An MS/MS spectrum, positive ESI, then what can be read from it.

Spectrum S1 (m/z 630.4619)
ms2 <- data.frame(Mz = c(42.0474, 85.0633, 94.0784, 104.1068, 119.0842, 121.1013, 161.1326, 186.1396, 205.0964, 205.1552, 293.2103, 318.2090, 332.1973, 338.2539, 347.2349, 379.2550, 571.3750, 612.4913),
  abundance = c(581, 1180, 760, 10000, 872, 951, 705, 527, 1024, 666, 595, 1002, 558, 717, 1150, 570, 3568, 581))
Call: By mass alone: 161.1326 C12H17+, 121.1013 C9H13+, 104.1068 C5H14NO+.

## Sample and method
Organism: Homo sapiens
Acquired on: 6545 Q-TOF LC/MS
Data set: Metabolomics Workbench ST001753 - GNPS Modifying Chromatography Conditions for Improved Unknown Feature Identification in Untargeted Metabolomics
